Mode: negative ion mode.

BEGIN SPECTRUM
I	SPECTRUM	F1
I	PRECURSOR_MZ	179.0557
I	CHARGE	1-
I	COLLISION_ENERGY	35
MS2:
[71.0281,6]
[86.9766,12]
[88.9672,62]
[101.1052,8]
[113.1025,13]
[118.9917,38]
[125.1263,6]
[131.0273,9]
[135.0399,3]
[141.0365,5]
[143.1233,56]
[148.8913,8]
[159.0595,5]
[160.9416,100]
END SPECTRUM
Best ion formula, uncertain: C6H11O6-. A better scan would help confirm this. Much of the strong signal is not assigned to this ion. Retention time: 2406 s.

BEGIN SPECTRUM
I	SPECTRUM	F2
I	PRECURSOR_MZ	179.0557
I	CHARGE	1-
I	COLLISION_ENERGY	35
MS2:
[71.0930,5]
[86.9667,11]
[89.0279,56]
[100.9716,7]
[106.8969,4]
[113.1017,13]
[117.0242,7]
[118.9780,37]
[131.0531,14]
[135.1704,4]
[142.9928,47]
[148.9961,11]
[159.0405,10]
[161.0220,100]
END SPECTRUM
Best ion formula, uncertain: C6H11O6-. A better scan would help confirm this. Much of the strong signal is not assigned to this ion. Retention time: 2410 s.

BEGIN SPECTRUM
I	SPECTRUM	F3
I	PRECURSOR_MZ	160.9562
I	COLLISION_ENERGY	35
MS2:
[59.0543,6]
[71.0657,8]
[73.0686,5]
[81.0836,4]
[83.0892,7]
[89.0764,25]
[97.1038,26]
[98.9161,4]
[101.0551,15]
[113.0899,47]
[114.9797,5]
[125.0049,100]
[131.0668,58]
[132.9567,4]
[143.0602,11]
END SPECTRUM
Best ion formula, uncertain: C6H3Cl2O-. May be an in-source fragment. Much of the strong signal is not assigned to this ion. Retention time: 2423 s.

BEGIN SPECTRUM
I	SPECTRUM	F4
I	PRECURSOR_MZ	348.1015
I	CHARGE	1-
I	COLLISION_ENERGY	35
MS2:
[207.0656,100] = C11H11O4-
[304.1227,84]
END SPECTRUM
Likely Ampicillin, CC1(C)SC2C(NC(=O)C(N)c3ccccc3)C(=O)N2C1C(=O)O or a close isomer (C16H19N3O4S, [M-H]-). A better scan would help confirm this. Retention time: 2427 s.
Chance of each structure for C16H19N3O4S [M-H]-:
- Ampicillin, CC1(C)SC2C(NC(=O)C(N)c3ccccc3)C(=O)N2C1C(=O)O, p=0.16
- Penicillin T, CC1(C)SC2C(NC(=O)Cc3ccc(N)cc3)C(=O)N2C1C(=O)O, p=0.03
- other, p=0.81

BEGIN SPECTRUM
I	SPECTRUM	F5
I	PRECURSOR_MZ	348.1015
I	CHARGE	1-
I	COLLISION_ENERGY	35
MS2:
[207.0661,100] = C11H11O4-
[304.0511,82]
END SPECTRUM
[M-H]- of C16H19N3O4S; a weak lead is Ampicillin, CC1(C)SC2C(NC(=O)C(N)c3ccccc3)C(=O)N2C1C(=O)O or something close to it. A better scan would help confirm this. Retention time: 2430 s.
Chance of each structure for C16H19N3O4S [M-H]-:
- Ampicillin, CC1(C)SC2C(NC(=O)C(N)c3ccccc3)C(=O)N2C1C(=O)O, p=0.68
- Penicillin T, CC1(C)SC2C(NC(=O)Cc3ccc(N)cc3)C(=O)N2C1C(=O)O, p=0.03
- other, p=0.29

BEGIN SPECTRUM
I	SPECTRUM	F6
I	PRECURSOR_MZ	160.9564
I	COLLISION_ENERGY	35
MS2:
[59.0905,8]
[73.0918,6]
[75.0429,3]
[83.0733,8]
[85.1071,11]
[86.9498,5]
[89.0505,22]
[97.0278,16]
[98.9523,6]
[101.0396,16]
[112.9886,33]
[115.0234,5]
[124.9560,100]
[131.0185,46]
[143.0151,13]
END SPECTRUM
Best ion formula, uncertain: C6H3Cl2O-. A better scan would help confirm this. Much of the strong signal is not assigned to this ion. Retention time: 2455 s.

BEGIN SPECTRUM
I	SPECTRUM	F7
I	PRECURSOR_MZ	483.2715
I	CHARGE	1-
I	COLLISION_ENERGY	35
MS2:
[153.0941,16]
[227.0054,10]
[255.1979,100] = C15H27O3-
END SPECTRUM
A weak lead: LPG 16:0, C22H45O9P, [M-H]-. A better scan would help confirm this. Retention time: 2460 s.

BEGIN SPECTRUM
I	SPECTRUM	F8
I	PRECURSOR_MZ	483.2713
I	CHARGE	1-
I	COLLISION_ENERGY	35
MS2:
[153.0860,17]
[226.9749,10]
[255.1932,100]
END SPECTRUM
Best ion formula, uncertain: C22H44O9P-. A better scan would help confirm this. Much of the strong signal is not assigned to this ion. Retention time: 2461 s.

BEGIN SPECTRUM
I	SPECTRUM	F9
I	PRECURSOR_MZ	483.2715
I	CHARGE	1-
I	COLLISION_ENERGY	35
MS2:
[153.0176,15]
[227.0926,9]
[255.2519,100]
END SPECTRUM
Best ion formula, uncertain: C22H44O9P-. A better scan would help confirm this. Much of the strong signal is not assigned to this ion. Retention time: 2463 s.

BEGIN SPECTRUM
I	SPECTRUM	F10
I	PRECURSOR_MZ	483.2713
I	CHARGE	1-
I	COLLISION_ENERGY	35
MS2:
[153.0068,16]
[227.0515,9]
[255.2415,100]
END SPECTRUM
Best ion formula, uncertain: C22H44O9P-. A better scan would help confirm this. Much of the strong signal is not assigned to this ion. Retention time: 2464 s.

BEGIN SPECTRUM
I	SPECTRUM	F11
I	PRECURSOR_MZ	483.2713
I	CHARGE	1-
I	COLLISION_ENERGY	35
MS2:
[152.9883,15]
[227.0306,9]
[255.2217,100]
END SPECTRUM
Best ion formula, uncertain: C22H44O9P-. A better scan would help confirm this. Much of the strong signal is not assigned to this ion. Retention time: 2466 s.

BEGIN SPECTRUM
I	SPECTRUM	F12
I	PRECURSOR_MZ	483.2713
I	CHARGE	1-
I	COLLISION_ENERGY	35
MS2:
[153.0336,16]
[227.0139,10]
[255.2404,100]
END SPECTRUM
Best ion formula, uncertain: C22H44O9P-. A better scan would help confirm this. Much of the strong signal is not assigned to this ion. Retention time: 2468 s.

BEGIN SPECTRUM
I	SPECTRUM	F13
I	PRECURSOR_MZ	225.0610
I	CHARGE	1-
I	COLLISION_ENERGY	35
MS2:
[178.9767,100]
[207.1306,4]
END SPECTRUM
Best ion formula, uncertain: C7H13O8-. A better scan would help confirm this. Much of the strong signal is not assigned to this ion. Retention time: 2468 s.

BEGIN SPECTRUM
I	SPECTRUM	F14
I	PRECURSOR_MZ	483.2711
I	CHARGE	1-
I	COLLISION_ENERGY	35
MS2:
[153.0448,15]
[227.0377,9]
[255.2343,100] = C16H31O2-
END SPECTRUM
A weak lead: LPG 16:0, C22H45O9P, [M-H]-. A better scan would help confirm this. Retention time: 2469 s.

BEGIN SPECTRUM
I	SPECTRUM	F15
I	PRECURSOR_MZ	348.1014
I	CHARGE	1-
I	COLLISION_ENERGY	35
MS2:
[207.0545,100]
[304.0753,80] = C14H14N3O3S- (C2H4O lost)
END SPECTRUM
[M-H]- of C16H19N3O4S; a weak lead is Ampicillin, CC1(C)SC2C(NC(=O)C(N)c3ccccc3)C(=O)N2C1C(=O)O or something close to it. A better scan would help confirm this. Retention time: 2470 s.
Chance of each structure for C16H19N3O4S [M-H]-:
- Ampicillin, CC1(C)SC2C(NC(=O)C(N)c3ccccc3)C(=O)N2C1C(=O)O, p=0.68
- Penicillin T, CC1(C)SC2C(NC(=O)Cc3ccc(N)cc3)C(=O)N2C1C(=O)O, p=0.03
- other, p=0.29

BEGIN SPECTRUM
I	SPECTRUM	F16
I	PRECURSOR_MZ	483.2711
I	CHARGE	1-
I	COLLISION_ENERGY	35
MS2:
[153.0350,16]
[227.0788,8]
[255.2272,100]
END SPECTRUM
A weak lead: LPG 16:0, C22H45O9P, [M-H]-. A better scan would help confirm this. Retention time: 2471 s.

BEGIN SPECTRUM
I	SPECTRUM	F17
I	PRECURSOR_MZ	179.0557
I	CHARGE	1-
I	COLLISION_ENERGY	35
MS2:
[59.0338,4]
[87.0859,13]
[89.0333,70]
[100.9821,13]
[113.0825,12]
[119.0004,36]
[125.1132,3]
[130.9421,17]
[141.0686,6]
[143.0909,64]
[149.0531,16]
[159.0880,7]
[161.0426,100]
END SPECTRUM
Best ion formula, uncertain: C6H11O6-. Another ion of the same compound would help confirm this. Much of the strong signal is not assigned to this ion. Retention time: 2471 s.

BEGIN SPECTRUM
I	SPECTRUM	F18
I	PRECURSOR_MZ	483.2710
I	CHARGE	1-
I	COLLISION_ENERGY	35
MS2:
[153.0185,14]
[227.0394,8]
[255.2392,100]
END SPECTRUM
Best ion formula, uncertain: C22H44O9P-. A better scan would help confirm this. Much of the strong signal is not assigned to this ion. Retention time: 2473 s.

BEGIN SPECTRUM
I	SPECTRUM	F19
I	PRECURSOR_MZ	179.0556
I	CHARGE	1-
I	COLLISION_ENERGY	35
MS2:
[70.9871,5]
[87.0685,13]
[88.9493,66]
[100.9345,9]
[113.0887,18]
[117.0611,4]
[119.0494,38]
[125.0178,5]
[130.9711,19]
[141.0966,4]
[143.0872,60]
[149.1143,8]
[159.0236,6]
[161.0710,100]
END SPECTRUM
Best ion formula, uncertain: C6H11O6-. Another ion of the same compound would help confirm this. Much of the strong signal is not assigned to this ion. Retention time: 2473 s.

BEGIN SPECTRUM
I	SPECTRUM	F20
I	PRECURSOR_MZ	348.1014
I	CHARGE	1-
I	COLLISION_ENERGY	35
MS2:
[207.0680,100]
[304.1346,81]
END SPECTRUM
[M-H]- of C16H19N3O4S; a weak lead is Ampicillin, CC1(C)SC2C(NC(=O)C(N)c3ccccc3)C(=O)N2C1C(=O)O or something close to it. A better scan would help confirm this. Retention time: 2474 s.
Chance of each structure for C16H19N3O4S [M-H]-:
- Ampicillin, CC1(C)SC2C(NC(=O)C(N)c3ccccc3)C(=O)N2C1C(=O)O, p=0.68
- Penicillin T, CC1(C)SC2C(NC(=O)Cc3ccc(N)cc3)C(=O)N2C1C(=O)O, p=0.03
- other, p=0.29

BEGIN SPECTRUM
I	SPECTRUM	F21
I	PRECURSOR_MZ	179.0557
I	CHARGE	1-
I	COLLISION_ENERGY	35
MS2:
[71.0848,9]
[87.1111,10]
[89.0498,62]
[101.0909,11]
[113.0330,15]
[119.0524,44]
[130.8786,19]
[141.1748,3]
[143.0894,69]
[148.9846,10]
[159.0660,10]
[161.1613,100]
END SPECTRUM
Best ion formula, uncertain: C6H11O6-. Another ion of the same compound would help confirm this. Much of the strong signal is not assigned to this ion. Retention time: 2475 s.

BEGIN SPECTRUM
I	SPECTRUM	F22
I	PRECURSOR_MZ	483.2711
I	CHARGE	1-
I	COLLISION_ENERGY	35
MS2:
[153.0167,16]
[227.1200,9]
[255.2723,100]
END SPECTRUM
Best ion formula, uncertain: C22H44O9P-. A better scan would help confirm this. Much of the strong signal is not assigned to this ion. Retention time: 2476 s.

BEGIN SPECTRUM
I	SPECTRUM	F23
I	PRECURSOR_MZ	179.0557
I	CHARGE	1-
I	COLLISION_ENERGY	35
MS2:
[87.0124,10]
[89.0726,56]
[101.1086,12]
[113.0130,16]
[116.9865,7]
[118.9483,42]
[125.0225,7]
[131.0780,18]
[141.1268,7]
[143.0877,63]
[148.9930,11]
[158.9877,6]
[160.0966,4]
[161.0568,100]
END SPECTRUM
Best ion formula, uncertain: C6H11O6-. Another ion of the same compound would help confirm this. Much of the strong signal is not assigned to this ion. Retention time: 2476 s.

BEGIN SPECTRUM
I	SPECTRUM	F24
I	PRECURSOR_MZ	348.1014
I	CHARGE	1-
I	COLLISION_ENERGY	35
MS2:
[207.0819,100]
[304.0627,84] = C15H14NO4S- (CH4N2 lost)
END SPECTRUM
[M-H]- of C16H19N3O4S; a weak lead is Ampicillin, CC1(C)SC2C(NC(=O)C(N)c3ccccc3)C(=O)N2C1C(=O)O or something close to it. A better scan would help confirm this. Retention time: 2477 s.
Chance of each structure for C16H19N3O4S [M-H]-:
- Ampicillin, CC1(C)SC2C(NC(=O)C(N)c3ccccc3)C(=O)N2C1C(=O)O, p=0.56
- CC1(C)SC2CN(NC(=O)Cc3ccccc3)C(=O)N2C1C(=O)O, p=0.06
- Penicillin T, CC1(C)SC2C(NC(=O)Cc3ccc(N)cc3)C(=O)N2C1C(=O)O, p=0.06
- cephradine, CC1=C(C(=O)O)N2C(=O)C(NC(=O)C(N)C3=CCC=CC3)C2SC1, p=0.04
- other, p=0.28

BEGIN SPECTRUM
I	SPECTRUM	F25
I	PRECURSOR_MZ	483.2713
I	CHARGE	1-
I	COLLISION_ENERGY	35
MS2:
[153.0399,15] = C4H9O6-
[227.0111,8] = C9H8O5P-
[255.2252,100]
END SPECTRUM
A weak lead: LPG 16:0, C22H45O9P, [M-H]-. A better scan would help confirm this. Retention time: 2478 s.

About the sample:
Listed for the study as a whole: Jatropha curcas, blank sample
Acquired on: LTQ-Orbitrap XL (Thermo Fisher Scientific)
Run details: dev stage: stage 3; tissue: fruit; organism: Jatropha curcas
Dataset: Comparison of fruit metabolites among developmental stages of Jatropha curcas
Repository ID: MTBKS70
